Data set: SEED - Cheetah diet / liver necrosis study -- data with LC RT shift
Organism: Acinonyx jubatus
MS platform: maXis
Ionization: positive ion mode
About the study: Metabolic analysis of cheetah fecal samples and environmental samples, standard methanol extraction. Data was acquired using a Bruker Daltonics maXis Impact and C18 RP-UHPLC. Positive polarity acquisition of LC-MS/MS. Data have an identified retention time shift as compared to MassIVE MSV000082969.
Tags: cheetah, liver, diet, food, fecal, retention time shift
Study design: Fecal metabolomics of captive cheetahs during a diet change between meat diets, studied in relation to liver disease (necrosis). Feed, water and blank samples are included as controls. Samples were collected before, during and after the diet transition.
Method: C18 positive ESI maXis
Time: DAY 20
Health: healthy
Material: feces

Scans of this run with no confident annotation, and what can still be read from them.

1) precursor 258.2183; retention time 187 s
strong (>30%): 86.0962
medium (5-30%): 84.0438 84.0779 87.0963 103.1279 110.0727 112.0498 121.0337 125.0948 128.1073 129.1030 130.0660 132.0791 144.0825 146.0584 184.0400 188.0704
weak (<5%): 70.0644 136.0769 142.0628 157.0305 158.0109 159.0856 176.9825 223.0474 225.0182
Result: Likely formula C13H27N3O2 ([M+H]+, ion C13H28N3O2+). A better scan would help confirm this.
Peak formulas, by exact mass: 70.0644: C4H8N+; 84.0438: C4H6NO+; 86.0962: C5H12N+; 112.0498: C4H6N3O+; 128.1073: C7H14NO+; 129.1030: C6H13N2O+; 130.0660: C9H8N+
Structure candidates for C13H27N3O2 [M+H]+, most likely first: CC(=O)NC(CC(C)C)C(=O)NCCCCCN (in silico): 0.08; CCC(C)C(NC(C)=O)C(=O)NCCCCCN (in silico): 0.06; something else: 0.86

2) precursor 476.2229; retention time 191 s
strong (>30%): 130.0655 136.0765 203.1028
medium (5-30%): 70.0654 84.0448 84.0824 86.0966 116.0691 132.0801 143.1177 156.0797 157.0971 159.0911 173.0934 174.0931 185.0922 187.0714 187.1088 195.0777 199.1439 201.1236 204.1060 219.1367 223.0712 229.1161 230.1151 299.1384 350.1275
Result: By mass alone: 157.0971 C7H13N2O2+, 143.1177 C7H15N2O+, 130.0655 C9H8N+, 86.0966 C5H12N+, 84.0448 C4H6NO+, 70.0654 C4H8N+. No formula scored well. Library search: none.

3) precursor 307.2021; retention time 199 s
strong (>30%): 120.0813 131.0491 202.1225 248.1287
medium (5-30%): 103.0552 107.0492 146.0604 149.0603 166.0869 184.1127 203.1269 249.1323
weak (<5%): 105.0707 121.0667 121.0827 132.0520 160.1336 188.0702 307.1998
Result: Likely formula C17H27N2O3 ([M]+, ion C17H27N2O3+).
Peak formulas, by exact mass: 103.0552: C8H7+; 107.0492: C7H7O+; 120.0813: C8H10N+; 131.0491: C9H7O+; 146.0604: C9H8NO+; 149.0603: C9H9O2+; 160.1336: C8H18NO2+; 166.0869: C9H12NO2+; 202.1225: C13H16NO+; 248.1287: C14H18NO3+ (loss of C3H9N); 307.1998: C17H27N2O3+ precursor
Structure candidates for C17H27N2O3 [M]+, most likely first: C[N+](C)(C)CCCCC(=O)NC(Cc1ccccc1)C(=O)O (in silico): 0.17; something else: 0.83

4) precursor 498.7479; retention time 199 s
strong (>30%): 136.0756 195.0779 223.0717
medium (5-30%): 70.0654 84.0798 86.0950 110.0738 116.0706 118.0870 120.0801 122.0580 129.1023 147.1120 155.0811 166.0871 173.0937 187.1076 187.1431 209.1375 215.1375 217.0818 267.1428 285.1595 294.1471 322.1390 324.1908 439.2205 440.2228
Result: By mass alone: 166.0871 C9H12NO2+, 136.0756 C8H10NO+, 129.1023 C6H13N2O+, 118.0870 C5H12NO2+, 116.0706 C5H10NO2+, 70.0654 C4H8N+. No formula scored well. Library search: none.

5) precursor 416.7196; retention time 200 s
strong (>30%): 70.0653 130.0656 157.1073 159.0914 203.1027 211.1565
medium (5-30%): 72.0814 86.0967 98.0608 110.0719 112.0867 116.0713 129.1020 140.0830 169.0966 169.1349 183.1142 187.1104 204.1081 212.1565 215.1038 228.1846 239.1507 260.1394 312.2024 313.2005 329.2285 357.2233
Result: By mass alone: 159.0914 C10H11N2+, 130.0656 C9H8N+, 129.1020 C6H13N2O+, 116.0713 C5H10NO2+, 112.0867 C5H10N3+, 86.0967 C5H12N+, 72.0814 C4H10N+, 70.0653 C4H8N+. No formula scored well. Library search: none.

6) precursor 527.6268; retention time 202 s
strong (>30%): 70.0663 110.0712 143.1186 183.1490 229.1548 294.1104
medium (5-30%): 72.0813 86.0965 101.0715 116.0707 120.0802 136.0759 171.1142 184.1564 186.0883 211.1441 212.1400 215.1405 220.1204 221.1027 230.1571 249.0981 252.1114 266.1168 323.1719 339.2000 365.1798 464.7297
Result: By mass alone: 143.1186 C7H15N2O+, 136.0759 C8H10NO+, 116.0707 C5H10NO2+, 110.0712 C5H8N3+, 101.0715 C4H9N2O+, 86.0965 C5H12N+, 72.0813 C4H10N+. No formula scored well. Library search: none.

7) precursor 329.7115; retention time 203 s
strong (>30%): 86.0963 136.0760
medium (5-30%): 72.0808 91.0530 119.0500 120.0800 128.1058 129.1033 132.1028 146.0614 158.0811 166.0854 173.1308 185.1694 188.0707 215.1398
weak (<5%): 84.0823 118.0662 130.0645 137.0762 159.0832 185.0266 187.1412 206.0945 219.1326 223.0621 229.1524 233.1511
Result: By mass alone: 86.0963 C5H12N+, 72.0808 C4H10N+. No formula scored well. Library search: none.

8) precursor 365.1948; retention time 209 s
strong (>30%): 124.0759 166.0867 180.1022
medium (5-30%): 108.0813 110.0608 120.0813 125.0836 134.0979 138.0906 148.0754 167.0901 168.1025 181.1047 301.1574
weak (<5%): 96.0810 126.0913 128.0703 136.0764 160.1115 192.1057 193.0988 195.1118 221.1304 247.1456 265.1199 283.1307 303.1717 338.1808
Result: By mass alone: 168.1025 C9H14NO2+, 166.0867 C9H12NO2+, 124.0759 C7H10NO+, 120.0813 C8H10N+, 108.0813 C7H10N+. No formula scored well. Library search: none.

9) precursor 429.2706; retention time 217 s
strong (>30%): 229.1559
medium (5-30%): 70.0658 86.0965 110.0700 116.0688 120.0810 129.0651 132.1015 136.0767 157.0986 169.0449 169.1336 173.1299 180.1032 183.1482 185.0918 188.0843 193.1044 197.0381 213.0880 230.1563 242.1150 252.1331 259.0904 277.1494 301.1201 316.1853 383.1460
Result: Composition C20H37N4O6+; not identified further.

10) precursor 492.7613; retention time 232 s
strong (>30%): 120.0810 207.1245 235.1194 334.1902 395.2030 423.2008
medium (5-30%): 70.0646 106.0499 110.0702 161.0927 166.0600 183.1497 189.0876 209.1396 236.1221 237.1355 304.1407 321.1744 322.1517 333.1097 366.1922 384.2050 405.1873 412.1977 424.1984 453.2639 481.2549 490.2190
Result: By mass alone: 161.0927 C6H13N2O3+, 120.0810 C8H10N+, 106.0499 C3H8NO3+, 70.0646 C4H8N+. No formula scored well. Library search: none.

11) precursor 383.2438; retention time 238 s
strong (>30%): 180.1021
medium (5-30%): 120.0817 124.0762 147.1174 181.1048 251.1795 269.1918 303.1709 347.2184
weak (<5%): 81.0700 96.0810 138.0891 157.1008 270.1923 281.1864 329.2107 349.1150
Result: By mass alone: 147.1174 C11H15+, 124.0762 C7H10NO+. No formula scored well. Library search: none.

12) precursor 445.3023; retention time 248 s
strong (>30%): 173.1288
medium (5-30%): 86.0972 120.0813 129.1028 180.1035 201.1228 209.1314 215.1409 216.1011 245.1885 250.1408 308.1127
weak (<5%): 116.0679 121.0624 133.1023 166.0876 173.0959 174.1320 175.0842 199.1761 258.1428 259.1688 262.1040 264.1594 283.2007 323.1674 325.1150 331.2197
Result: Likely formula C21H40N4O6 ([M+H]+, ion C21H41N4O6+).
Peak formulas, by exact mass: 86.0972: C5H12N+; 120.0813: C8H10N+; 129.1028: C6H13N2O+; 133.1023: C10H13+; 173.0959: C12H13O+; 173.1288: C8H17N2O2+; 201.1228: C9H17N2O3+; 250.1408: C9H20N3O5+; 262.1040: C9H16N3O6+

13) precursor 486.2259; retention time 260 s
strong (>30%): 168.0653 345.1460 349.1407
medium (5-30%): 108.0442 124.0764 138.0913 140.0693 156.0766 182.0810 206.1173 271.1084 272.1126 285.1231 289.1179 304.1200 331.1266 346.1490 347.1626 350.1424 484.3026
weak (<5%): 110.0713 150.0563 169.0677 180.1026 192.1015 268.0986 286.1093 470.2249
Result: By mass alone: 156.0766 C6H10N3O2+, 138.0913 C8H12NO+, 124.0764 C7H10NO+, 108.0442 C6H6NO+. No formula scored well. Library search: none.

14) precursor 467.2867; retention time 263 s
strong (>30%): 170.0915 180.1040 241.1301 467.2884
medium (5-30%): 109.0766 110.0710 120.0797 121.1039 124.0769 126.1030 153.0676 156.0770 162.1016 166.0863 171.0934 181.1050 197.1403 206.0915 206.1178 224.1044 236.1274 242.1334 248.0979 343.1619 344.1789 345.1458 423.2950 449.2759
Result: Composition C23H39N4O6+; not identified further. A better scan would help confirm this.

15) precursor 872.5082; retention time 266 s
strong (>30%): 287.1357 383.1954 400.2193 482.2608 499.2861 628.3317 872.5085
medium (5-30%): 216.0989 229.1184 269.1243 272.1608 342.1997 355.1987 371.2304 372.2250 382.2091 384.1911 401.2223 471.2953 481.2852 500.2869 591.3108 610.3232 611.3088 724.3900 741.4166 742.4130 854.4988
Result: Precursor loses H2O to 854.4988. No formula scored well. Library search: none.

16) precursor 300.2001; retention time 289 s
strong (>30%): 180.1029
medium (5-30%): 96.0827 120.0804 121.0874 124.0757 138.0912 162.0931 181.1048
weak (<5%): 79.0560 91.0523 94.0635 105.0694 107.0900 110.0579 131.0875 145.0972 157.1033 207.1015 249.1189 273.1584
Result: By mass alone: 138.0912 C8H12NO+, 124.0757 C7H10NO+. No formula scored well. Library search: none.

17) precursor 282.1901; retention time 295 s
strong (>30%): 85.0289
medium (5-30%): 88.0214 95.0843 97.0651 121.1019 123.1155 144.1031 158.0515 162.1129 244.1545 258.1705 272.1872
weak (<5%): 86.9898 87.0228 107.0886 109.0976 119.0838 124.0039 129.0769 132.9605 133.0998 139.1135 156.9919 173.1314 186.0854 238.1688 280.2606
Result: By mass alone: 162.1129 C7H16NO3+, 97.0651 C6H9O+. No formula scored well. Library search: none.

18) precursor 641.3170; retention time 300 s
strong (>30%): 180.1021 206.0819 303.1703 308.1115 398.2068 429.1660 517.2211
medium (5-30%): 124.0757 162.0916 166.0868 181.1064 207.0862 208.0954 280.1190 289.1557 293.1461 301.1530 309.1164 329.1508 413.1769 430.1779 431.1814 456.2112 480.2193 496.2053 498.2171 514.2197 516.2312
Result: By mass alone: 166.0868 C9H12NO2+, 124.0757 C7H10NO+. No formula scored well. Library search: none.

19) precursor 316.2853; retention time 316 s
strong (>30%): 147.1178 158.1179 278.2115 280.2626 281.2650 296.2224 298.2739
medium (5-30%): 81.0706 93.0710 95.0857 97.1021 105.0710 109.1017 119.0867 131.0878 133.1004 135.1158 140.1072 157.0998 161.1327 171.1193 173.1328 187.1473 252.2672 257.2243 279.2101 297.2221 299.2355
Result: Composition C18H38NO3+; not identified further.
